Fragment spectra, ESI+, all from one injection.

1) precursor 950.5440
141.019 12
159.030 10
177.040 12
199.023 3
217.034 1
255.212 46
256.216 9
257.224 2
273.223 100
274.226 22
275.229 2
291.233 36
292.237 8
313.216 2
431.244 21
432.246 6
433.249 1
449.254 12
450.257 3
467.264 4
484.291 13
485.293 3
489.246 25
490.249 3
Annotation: [2M+NH4]+ of C25H38O8; probably Androsterone glucuronide, CC12CCC3C(CCC4CC(OC5OC(C(=O)O)C(O)C(O)C5O)CCC43C)C1CCC2=O or a near isomer. This ion alone may not settle the call. RT = 4.9 min

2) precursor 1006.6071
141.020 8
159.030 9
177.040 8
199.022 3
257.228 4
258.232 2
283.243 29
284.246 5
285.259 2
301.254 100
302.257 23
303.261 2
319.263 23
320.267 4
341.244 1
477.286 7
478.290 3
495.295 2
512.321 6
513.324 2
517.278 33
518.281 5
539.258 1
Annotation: Best ion formula, uncertain: C54H88NO16+. This ion alone may not settle the call. RT = 5.3 min

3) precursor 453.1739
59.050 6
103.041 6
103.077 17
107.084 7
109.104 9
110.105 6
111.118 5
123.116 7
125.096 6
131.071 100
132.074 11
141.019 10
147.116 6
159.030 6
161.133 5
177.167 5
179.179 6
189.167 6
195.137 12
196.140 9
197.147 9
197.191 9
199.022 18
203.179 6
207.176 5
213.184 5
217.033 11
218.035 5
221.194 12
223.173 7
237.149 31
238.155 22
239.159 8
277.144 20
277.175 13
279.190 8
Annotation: Neutral losses: C6H8O6 to 277.144. Fragments with one fitting formula: 111.118 C8H15+, 59.050 C3H7O+. RT = 4.6 min

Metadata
Species: Homo sapiens
Acquired on: maXis
Material: urine
Method: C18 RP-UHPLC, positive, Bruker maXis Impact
Clinical group: pregnant
Treatment: after probiotic supplement
Data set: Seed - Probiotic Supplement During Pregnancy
